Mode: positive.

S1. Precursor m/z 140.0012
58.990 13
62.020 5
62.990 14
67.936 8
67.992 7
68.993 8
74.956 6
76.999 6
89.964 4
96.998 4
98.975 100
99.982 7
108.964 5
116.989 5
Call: Likely inorganic or metal-containing ion. RT 13.9 min.

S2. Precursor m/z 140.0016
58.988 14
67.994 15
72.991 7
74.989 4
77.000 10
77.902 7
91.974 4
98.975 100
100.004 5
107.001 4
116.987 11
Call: Likely inorganic or metal-containing ion. A better scan would help confirm this. RT 13.6 min.

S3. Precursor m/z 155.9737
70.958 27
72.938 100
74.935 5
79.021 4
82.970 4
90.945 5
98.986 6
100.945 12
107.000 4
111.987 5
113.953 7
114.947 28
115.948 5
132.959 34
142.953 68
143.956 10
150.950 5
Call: Likely inorganic or metal-containing ion. RT 13.7 min.

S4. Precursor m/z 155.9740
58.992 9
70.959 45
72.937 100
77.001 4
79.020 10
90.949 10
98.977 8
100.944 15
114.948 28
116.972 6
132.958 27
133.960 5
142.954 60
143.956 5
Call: Likely inorganic or metal-containing ion. RT 13.7 min.

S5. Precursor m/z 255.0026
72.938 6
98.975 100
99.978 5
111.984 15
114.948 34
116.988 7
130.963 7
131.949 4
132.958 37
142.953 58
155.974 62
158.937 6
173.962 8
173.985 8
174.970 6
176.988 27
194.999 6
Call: Likely inorganic or metal-containing ion. RT 13.8 min.

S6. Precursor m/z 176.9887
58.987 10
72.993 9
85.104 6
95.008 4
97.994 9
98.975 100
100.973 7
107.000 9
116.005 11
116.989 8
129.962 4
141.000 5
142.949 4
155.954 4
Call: Likely inorganic or metal-containing ion. RT 13.9 min.

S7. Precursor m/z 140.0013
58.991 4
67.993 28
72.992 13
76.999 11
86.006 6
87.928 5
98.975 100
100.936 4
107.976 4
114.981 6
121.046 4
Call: Ion formula C2H6NO4S+; adduct and structure open. A better scan would help confirm this. RT 13.6 min.

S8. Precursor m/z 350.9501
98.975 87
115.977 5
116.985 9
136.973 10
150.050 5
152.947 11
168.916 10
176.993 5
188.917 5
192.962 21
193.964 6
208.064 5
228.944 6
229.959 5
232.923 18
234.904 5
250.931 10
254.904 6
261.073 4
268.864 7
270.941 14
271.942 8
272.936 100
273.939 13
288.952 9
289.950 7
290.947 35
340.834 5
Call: Likely inorganic or metal-containing ion. RT 13.7 min.

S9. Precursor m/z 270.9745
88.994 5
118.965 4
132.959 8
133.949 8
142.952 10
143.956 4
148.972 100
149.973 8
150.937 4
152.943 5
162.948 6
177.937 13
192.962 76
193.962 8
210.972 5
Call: Likely inorganic or metal-containing ion. RT 13.9 min.

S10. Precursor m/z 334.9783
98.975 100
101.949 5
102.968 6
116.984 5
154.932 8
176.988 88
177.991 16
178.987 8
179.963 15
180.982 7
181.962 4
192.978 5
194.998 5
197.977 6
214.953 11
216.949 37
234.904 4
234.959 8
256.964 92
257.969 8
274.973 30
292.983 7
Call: Likely inorganic or metal-containing ion. RT 13.7 min.

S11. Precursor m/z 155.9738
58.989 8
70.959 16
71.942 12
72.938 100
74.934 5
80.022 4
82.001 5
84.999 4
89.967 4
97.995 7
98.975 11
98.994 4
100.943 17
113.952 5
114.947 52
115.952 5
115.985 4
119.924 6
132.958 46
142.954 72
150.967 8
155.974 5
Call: Likely inorganic or metal-containing ion. RT 13.7 min.

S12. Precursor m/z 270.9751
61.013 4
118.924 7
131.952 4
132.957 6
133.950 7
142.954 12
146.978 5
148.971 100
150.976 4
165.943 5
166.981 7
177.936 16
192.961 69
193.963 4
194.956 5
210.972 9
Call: Likely inorganic or metal-containing ion. RT 13.9 min.

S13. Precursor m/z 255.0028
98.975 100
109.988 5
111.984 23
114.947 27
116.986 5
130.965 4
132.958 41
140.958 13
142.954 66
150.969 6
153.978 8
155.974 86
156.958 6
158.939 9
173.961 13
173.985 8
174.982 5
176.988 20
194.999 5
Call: Likely inorganic or metal-containing ion. RT 13.8 min.

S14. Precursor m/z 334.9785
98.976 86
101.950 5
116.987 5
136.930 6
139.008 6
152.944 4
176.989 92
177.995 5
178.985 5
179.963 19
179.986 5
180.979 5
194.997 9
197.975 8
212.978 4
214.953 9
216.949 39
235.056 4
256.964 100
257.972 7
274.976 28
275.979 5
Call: Likely inorganic or metal-containing ion. RT 13.6 min.

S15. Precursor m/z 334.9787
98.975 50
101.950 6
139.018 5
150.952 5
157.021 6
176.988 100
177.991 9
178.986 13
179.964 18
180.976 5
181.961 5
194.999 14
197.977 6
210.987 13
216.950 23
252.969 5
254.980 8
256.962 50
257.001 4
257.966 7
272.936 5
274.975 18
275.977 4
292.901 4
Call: Likely inorganic or metal-containing ion. RT 13.8 min.

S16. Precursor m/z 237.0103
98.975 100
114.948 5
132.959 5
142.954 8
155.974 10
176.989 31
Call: Likely inorganic or metal-containing ion. RT 13.7 min.

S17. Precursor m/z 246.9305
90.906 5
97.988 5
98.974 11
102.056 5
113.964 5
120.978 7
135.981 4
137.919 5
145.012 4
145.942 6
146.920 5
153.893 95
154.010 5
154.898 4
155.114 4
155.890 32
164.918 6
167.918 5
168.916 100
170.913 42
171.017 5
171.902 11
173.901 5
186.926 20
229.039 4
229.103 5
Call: Likely inorganic or metal-containing ion. RT 13.8 min.

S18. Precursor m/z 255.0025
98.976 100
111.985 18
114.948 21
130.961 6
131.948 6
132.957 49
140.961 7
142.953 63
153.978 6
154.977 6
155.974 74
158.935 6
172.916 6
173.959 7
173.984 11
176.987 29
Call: Likely inorganic or metal-containing ion. RT 13.9 min.

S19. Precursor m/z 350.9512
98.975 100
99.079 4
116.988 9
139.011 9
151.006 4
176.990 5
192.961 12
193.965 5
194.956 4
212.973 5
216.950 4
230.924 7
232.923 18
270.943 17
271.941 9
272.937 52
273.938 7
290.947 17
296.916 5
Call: Likely inorganic or metal-containing ion. RT 13.8 min.

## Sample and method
Instrument: impact
Setting: static 24-well plate, 37 C
Time: 72 h
Run type: standard
Material: PA mix standards: phenazines, quinolones, homoserine lactones, rhamnolipids
Project: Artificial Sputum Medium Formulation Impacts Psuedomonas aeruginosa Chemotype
